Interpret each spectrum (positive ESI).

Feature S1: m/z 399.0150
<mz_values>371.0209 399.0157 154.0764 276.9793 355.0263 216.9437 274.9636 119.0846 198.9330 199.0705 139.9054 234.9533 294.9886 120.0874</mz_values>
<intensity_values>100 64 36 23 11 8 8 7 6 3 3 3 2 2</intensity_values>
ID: Losses from the precursor: CO to 371.0209, CO2 to 355.0263. Candidate ion formulas, none certain: C15H16BrN2O6+ (score 0.51, explains 85%); C21H13Cl2O4+ (score 0.10, explains 85%). Top candidate: [M+H]+ of C15H15BrN2O6. Assuming C15H16BrN2O6+: peaks explained: 371.0209 C14H16BrN2O5+, 355.0263 C14H16BrN2O4+, 276.9793 C8H10BrN2O4+, 274.9636 C8H8BrN2O4+, 216.9437 C2H6BrN2O5+, 198.9330 C2H4BrN2O4+, 119.0846 C9H11+. RT 5.4 min.

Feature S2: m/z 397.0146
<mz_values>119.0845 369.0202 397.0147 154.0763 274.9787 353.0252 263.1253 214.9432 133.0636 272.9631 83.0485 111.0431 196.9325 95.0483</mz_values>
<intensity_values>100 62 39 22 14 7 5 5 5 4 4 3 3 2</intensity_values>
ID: Losses from the precursor: CO to 369.0202. Low-mass fragments fit 119.0845 C9H11+. Candidate ion formulas, none certain: C19H14BrN2O3+ (score 0.43, explains 91%). RT 5.5 min.

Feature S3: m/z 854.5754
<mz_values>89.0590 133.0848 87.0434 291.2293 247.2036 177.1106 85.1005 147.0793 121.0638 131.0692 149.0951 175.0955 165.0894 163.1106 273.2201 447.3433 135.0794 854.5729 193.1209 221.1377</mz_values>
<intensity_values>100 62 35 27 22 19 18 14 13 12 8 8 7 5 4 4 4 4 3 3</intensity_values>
<label>"C4H9O2+" "C6H13O3+" "C4H7O2+" "C19H31O2+" "C17H27O+" "C8H17O4+" "C6H13+" "C10H11O+" "C8H9O+" "C6H11O3+" "C10H13O+" "C8H15O4+" "C10H13O2+" "C11H15O+" "" "C28H47O4+" "C9H11O+" "C43H84NO15+ (precursor)" "" ""</label>
ID: [M+NH4]+ of C43H80O15; a weak lead is CCCCCCCCCc1ccc(OCCOCCOCCOCCOCCOCCOCCOCCOCCOCCOCCOCCOCCOCCO)cc1 or something close to it. Class: Phenol ethers. (p = 0.52). RT 5.5 min.
Candidates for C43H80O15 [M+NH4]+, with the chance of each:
  CCCCCCCCCc1ccc(OCCOCCOCCOCCOCCOCCOCCOCCOCCOCCOCCOCCOCCOCCO)cc1 (0.33)
  CCC(C)CCC(CC)c1ccc(OCCOCCOCCOCCOCCOCCOCCOCCOCCOCCOCCOCCOCCOCCO)cc1 (0.06)
  CCCCCCC(C)(C)c1ccc(OCCOCCOCCOCCOCCOCCOCCOCCOCCOCCOCCOCCOCCOCCO)cc1 (0.04)
  other (0.57)

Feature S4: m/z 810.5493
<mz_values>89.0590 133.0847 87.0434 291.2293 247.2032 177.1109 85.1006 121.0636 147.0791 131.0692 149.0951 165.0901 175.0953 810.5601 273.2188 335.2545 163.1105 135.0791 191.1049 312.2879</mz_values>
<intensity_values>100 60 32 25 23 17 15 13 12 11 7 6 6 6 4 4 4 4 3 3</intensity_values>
<label>"C4H9O2+" "C6H13O3+" "C4H7O2+" "C19H31O2+" "C17H27O+" "C8H17O4+" "C6H13+" "C8H9O+" "C10H11O+" "C6H11O3+" "C10H13O+" "C10H13O2+" "C8H15O4+" "C41H80NO14+ (precursor)" "C19H29O+" "" "" "" "" ""</label>
ID: [M+NH4]+ of C41H76O14; a weak lead is CCCCCCCCCc1ccc(OCCOCCOCCOCCOCCOCCOCCOCCOCCOCCOCCOCCOCCO)cc1 or something close to it. Class: Phenol ethers. (p = 0.52). RT 5.5 min.
Candidates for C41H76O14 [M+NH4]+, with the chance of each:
  CCCCCCCCCc1ccc(OCCOCCOCCOCCOCCOCCOCCOCCOCCOCCOCCOCCOCCO)cc1 (0.23)
  CCCCCCC(C)(C)c1ccc(OCCOCCOCCOCCOCCOCCOCCOCCOCCOCCOCCOCCOCCO)cc1 (0.05)
  CCC(C)CCC(CC)c1ccc(OCCOCCOCCOCCOCCOCCOCCOCCOCCOCCOCCOCCOCCO)cc1 (0.05)
  CCCCCC(C)(CC)c1ccc(OCCOCCOCCOCCOCCOCCOCCOCCOCCOCCOCCOCCOCCO)cc1 (0.03)
  other (0.64)

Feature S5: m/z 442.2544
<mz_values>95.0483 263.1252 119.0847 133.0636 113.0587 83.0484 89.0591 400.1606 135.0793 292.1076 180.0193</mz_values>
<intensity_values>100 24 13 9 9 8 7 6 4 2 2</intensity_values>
<label>"C6H7O+" "C15H19O4+" "C9H11+" "C9H9O+" "C6H9O2+" "C5H7O+" "" "" "C9H11O+" "" ""</label>
ID: Best ion formula, uncertain: C26H36NO5+. This scan alone may not settle the call. (p = 0.79). RT 5.5 min.

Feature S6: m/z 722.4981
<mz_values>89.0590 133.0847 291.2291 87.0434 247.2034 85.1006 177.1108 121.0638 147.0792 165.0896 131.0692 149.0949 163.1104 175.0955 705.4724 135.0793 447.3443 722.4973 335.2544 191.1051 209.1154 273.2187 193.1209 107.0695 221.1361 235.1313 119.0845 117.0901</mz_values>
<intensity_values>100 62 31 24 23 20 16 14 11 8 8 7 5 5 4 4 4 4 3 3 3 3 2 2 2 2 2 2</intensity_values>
<label>"C4H9O2+" "C6H13O3+" "C19H31O2+" "C4H7O2+" "C17H27O+" "C6H13+" "C8H17O4+" "C8H9O+" "C10H11O+" "C10H13O2+" "C6H11O3+" "C10H13O+" "C11H15O+" "C8H15O4+" "C37H69O12+ (NH3 lost)" "C9H11O+" "" "C37H72NO12+ (precursor)" "" "" "" "" "" "" "" "" "" ""</label>
ID: [M+NH4]+ of C37H68O12; a weak lead is CCCCCCCCCc1ccc(OCCOCCOCCOCCOCCOCCOCCOCCOCCOCCOCCO)cc1 or something close to it. Class: Phenol ethers. (p = 0.52). RT 5.5 min.
Candidates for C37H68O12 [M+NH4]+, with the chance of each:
  CCCCCCCCCc1ccc(OCCOCCOCCOCCOCCOCCOCCOCCOCCOCCOCCO)cc1 (0.37)
  CCCCCCC(C)(C)c1ccc(OCCOCCOCCOCCOCCOCCOCCOCCOCCOCCOCCO)cc1 (0.11)
  CCC(C)CCC(CC)c1ccc(OCCOCCOCCOCCOCCOCCOCCOCCOCCOCCOCCO)cc1 (0.06)
  other (0.46)

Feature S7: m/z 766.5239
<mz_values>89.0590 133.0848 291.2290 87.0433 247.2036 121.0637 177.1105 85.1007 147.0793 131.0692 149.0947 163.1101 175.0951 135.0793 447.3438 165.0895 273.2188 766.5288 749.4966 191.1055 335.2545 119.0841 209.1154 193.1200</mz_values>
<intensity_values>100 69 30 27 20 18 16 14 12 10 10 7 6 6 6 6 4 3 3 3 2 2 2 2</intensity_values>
<label>"C4H9O2+" "C6H13O3+" "C19H31O2+" "C4H7O2+" "C17H27O+" "C8H9O+" "C8H17O4+" "C6H13+" "C10H11O+" "C6H11O3+" "C10H13O+" "C11H15O+" "C8H15O4+" "C9H11O+" "" "C10H13O2+" "C19H29O+" "C39H76NO13+ (precursor)" "" "" "" "" "" ""</label>
ID: [M+NH4]+ of C39H72O13; a weak lead is CCCCCCCCCc1ccc(OCCOCCOCCOCCOCCOCCOCCOCCOCCOCCOCCOCCO)cc1 or something close to it. (p = 0.52). RT 5.5 min.
Candidates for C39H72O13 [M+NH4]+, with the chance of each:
  CCCCCCCCCc1ccc(OCCOCCOCCOCCOCCOCCOCCOCCOCCOCCOCCOCCO)cc1 (0.33)
  CCCCCCC(C)(C)c1ccc(OCCOCCOCCOCCOCCOCCOCCOCCOCCOCCOCCOCCO)cc1 (0.04)
  other (0.63)

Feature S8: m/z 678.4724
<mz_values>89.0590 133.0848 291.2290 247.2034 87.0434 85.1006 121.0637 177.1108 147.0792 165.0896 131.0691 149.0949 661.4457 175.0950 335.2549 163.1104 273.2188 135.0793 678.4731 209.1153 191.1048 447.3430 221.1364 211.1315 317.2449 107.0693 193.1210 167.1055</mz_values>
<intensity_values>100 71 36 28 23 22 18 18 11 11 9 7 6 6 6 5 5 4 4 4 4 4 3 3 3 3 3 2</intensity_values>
<label>"C4H9O2+" "C6H13O3+" "C19H31O2+" "C17H27O+" "C4H7O2+" "C6H13+" "C8H9O+" "C8H17O4+" "C10H11O+" "C10H13O2+" "C6H11O3+" "C10H13O+" "C35H65O11+ (NH3 lost)" "C8H15O4+" "C21H35O3+" "C11H15O+" "C19H29O+" "C9H11O+" "C35H68NO11+ (precursor)" "C12H17O3+" "" "" "" "" "" "" "" ""</label>
ID: [M+NH4]+ of C35H64O11; a weak lead is CCCCCCCCCc1ccc(OCCOCCOCCOCCOCCOCCOCCOCCOCCOCCO)cc1 or something close to it. Class: Phenol ethers. (p = 0.52). RT 5.6 min.
Candidates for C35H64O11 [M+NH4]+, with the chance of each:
  CCCCCCCCCc1ccc(OCCOCCOCCOCCOCCOCCOCCOCCOCCOCCO)cc1 (0.18)
  CCCCCCC(C)(C)c1ccc(OCCOCCOCCOCCOCCOCCOCCOCCOCCOCCO)cc1 (0.14)
  CC(C)CC(C)CC(C)c1ccc(OCCOCCOCCOCCOCCOCCOCCOCCOCCOCCO)cc1 (0.06)
  other (0.62)

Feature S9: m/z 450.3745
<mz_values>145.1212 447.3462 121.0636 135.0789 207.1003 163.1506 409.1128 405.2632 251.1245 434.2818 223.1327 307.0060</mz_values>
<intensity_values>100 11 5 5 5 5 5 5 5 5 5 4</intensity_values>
<label>"C8H17O2+" "" "C8H9O+" "C9H11O+" "" "" "" "" "" "" "" ""</label>
ID: Best ion formula, uncertain: C24H52NO6+. (p = 0.53). RT 5.6 min.

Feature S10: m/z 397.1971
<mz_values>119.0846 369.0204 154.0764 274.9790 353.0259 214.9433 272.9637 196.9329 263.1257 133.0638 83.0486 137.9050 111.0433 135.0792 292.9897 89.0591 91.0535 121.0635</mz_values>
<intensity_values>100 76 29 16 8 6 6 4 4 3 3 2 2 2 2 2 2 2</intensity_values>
<label>"C9H11+" "" "C12H10+•" "" "" "" "" "" "" "" "" "" "" "" "" "" "" ""</label>
ID: Composition C24H29O5+; not identified further. This scan alone may not settle the call. (p = 0.94). RT 5.6 min.
Candidates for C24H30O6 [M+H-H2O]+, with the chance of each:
  Dimethyldibenzylidene sorbitol, Cc1ccc(C2OC3COC(c4ccc(C)c(C)c4)OC3C(C(O)CO)O2)cc1C (0.17)
  Cc1ccc(C)c(C2OC3COC(c4cc(C)ccc4C)OC3C(C(O)CO)O2)c1 (0.06)
  other (0.77)

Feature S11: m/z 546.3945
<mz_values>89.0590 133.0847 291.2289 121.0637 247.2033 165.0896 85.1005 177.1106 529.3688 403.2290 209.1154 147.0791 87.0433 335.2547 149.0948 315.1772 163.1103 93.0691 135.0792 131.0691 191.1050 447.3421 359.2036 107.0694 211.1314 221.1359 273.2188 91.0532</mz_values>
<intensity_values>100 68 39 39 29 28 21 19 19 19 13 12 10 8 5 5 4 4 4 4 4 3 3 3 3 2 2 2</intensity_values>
<label>"" "" "C19H31O2+" "C8H9O+" "C17H27O+" "C10H13O2+" "C6H13+" "" "C29H53O8+ (NH3 lost)" "C20H35O8+" "C12H17O3+" "C10H11O+" "C4H7O2+" "" "C10H13O+" "C16H27O6+" "C11H15O+" "C7H9+" "C9H11O+" "" "" "" "" "" "" "" "" ""</label>
ID: [M+NH4]+ of C29H52O8; a weak lead is CCCCCCCCCc1ccc(OCCOCCOCCOCCOCCOCCOCCO)cc1 or something close to it. Class: Benzene and substituted derivatives. (p = 0.52). RT 5.6 min.
Candidates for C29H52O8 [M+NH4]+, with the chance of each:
  CCCCCCCCCc1ccc(OCCOCCOCCOCCOCCOCCOCCO)cc1 (0.22)
  CCCCCCC(C)(C)c1ccc(OCCOCCOCCOCCOCCOCCOCCO)cc1 (0.18)
  other (0.60)

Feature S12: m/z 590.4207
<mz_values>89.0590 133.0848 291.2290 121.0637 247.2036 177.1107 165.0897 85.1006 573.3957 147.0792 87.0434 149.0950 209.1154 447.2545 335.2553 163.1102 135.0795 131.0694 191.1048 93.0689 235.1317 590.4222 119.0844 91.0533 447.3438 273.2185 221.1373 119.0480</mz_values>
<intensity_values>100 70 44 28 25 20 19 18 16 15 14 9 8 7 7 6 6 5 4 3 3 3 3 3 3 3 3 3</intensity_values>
<label>"" "" "C19H31O2+" "C8H9O+" "C17H27O+" "" "C10H13O2+" "C6H13+" "C31H57O9+ (NH3 lost)" "C10H11O+" "C4H7O2+" "C10H13O+" "C12H17O3+" "C22H39O9+" "" "C11H15O+" "C9H11O+" "C6H11O3+" "" "" "" "C31H60NO9+ (precursor)" "" "" "" "" "" ""</label>
ID: [M+NH4]+ of C31H56O9; a weak lead is CCCCCCCCCc1ccc(OCCOCCOCCOCCOCCOCCOCCOCCO)cc1 or something close to it. Class: Phenol ethers. (p = 0.52). RT 5.6 min.
Candidates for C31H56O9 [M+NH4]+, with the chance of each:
  CCCCCCCCCc1ccc(OCCOCCOCCOCCOCCOCCOCCOCCO)cc1 (0.30)
  CCCCCCC(C)(C)c1ccc(OCCOCCOCCOCCOCCOCCOCCOCCO)cc1 (0.20)
  other (0.50)

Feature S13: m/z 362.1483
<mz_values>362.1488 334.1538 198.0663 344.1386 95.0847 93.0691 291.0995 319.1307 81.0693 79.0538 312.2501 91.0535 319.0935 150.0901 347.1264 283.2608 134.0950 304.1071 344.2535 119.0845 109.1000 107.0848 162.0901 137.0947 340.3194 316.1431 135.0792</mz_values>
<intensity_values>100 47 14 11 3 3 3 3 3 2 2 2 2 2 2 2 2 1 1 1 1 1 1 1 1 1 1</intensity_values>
<label>"C20H25ClNO3+ (precursor)" "C19H25ClNO2+ (CO lost)" "C10H13ClNO+" "C20H23ClNO2+ (H2O lost)" "C7H11+" "C7H9+" "" "" "C6H9+" "C6H7+" "" "" "" "" "" "" "" "" "" "" "" "" "" "" "" "" ""</label>
ID: Likely formula C20H24ClNO3 ([M+H]+, ion C20H25ClNO3+). This scan alone may not settle the call. (p = 0.70). RT 5.6 min.
Candidates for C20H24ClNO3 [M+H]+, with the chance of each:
  CCc1cc(N2C(=O)C(=O)C(C(C)=O)C2C2CCCCC2)ccc1Cl (0.11)
  other (0.89)

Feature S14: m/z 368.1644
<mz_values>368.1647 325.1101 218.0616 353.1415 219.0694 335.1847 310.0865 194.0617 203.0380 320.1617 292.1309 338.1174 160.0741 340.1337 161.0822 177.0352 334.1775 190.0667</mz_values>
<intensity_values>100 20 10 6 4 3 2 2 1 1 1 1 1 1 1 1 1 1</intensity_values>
<label>"C22H26NO2S+ (precursor)" "C19H19NO2S+•" "C12H12NOS+" "C21H23NO2S+•" "C12H13NOS+•" "C22H25NO2+•" "C18H16NO2S+ (C4H10 lost)" "C10H12NOS+" "" "C21H22NO2+ (CH4S lost)" "C19H18NO2+ (C3H8S lost)" "C20H20NO2S+ (C2H6 lost)" "" "" "" "" "" ""</label>
ID: Likely formula C22H25NO2S ([M+H]+, ion C22H26NO2S+). (p = 0.81). RT 5.6 min.

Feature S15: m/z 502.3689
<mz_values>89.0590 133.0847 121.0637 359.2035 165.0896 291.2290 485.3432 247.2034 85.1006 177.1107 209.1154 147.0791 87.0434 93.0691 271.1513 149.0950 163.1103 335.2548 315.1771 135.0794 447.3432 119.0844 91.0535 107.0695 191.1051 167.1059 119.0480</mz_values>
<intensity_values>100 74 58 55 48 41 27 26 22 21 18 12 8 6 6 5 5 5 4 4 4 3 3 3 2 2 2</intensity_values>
<label>"" "" "C8H9O+" "C18H31O7+" "C10H13O2+" "" "C27H49O7+ (NH3 lost)" "C17H27O+" "C6H13+" "" "C12H17O3+" "C10H11O+" "C4H7O2+" "C7H9+" "C14H23O5+" "C10H13O+" "C11H15O+" "" "C16H27O6+" "C9H11O+" "" "" "" "" "" "" ""</label>
ID: [M+NH4]+ of C27H48O7; a weak lead is CCCCCCCCCc1ccc(OCCOCCOCCOCCOCCOCCO)cc1 or something close to it. Class: Benzene and substituted derivatives. (p = 0.51). RT 5.6 min.
Candidates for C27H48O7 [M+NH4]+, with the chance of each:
  CCCCCCC(C)(C)c1ccc(OCCOCCOCCOCCOCCOCCO)cc1 (0.21)
  CCCCCCCCCc1ccc(OCCOCCOCCOCCOCCOCCO)cc1 (0.14)
  other (0.65)

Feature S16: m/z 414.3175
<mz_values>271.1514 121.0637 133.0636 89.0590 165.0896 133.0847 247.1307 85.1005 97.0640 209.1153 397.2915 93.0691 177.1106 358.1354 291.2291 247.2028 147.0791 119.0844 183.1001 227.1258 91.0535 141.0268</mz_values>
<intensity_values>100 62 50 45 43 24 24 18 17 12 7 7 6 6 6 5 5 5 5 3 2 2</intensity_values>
<label>"C14H23O5+" "C8H9O+" "C9H9O+" "" "C10H13O2+" "" "" "C6H13+" "C6H9O+" "C12H17O3+" "C23H41O5+ (NH3 lost)" "C7H9+" "" "" "" "" "C10H11O+" "C9H11+" "C10H15O3+" "" "" ""</label>
ID: Likely formula C23H40O5 ([M+NH4]+, ion C23H44NO5+). (p = 0.97). RT 5.6 min.
Candidates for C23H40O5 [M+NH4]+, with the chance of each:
  CCCCCCC(C)(C)c1ccc(OCCOCCOCCOCCO)cc1 (0.30)
  other (0.70)

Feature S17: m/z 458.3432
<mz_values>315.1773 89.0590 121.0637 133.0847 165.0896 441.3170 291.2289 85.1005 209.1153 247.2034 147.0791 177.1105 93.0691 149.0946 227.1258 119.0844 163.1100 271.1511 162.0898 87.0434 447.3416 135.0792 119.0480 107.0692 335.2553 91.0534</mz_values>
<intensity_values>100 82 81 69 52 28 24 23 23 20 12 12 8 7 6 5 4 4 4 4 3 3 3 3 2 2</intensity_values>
<label>"C16H27O6+" "" "C8H9O+" "" "C10H13O2+" "C25H45O6+ (NH3 lost)" "" "C6H13+" "C12H17O3+" "C17H27O+" "C10H11O+" "" "C7H9+" "C10H13O+" "C12H19O4+" "C9H11+" "C11H15O+" "C14H23O5+" "" "" "" "" "" "" "" ""</label>
ID: [M+NH4]+ of C25H44O6; a weak lead is CCCCCCCCCc1ccc(OCCOCCOCCOCCOCCO)cc1 or something close to it. Class: Benzene and substituted derivatives. (p = 0.51). RT 5.6 min.
Candidates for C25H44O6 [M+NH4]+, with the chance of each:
  CCCCCCC(C)(C)c1ccc(OCCOCCOCCOCCOCCO)cc1 (0.28)
  CCCCCCCCCc1ccc(OCCOCCOCCOCCOCCO)cc1 (0.14)
  other (0.58)

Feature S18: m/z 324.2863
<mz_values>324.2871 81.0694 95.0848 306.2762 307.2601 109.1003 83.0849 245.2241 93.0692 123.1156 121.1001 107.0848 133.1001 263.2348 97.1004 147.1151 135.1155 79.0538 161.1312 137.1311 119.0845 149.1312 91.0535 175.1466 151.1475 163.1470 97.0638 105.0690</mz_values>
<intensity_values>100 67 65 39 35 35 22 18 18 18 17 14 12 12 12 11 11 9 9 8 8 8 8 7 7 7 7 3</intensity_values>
<label>"C20H38NO2+ (precursor)" "C6H9+" "C7H11+" "C20H36NO+ (H2O lost)" "C20H35O2+ (NH3 lost)" "C8H13+" "C6H11+" "C18H29+ (C2H9NO2 lost)" "C7H9+" "C9H15+" "C9H13+" "C8H11+" "C10H13+" "C18H31O+ (C2H7NO lost)" "C7H13+" "C11H15+" "C10H15+" "C6H7+" "C12H17+" "C10H17+" "C9H11+" "C11H17+" "C7H7+" "C13H19+" "C11H19+" "C12H19+" "C6H9O+" "C8H9+"</label>
ID: Likely formula C20H37NO2 ([M+H]+, ion C20H38NO2+). (p = 0.97). RT 5.7 min.

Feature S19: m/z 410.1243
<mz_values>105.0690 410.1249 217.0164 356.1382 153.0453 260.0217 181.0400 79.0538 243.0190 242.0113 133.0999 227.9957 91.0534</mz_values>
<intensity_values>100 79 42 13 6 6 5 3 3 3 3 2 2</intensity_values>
<label>"C8H9+" "C21H26Cl2NO3+ (precursor)" "C10H11Cl2O+" "C21H23ClNO2+ (H3ClO lost)" "C9H10Cl+" "C11H12Cl2NO2+" "C10H10ClO+" "" "" "" "" "" ""</label>
ID: Likely formula C21H25Cl2NO3 ([M+H]+, ion C21H26Cl2NO3+). (p = 0.87). RT 5.7 min.

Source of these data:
Species: Homo sapiens
Acquired on: Q Exactive
Sample: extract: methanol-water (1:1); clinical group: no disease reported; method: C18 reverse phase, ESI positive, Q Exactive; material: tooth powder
Dataset: phase2 1000 teeth
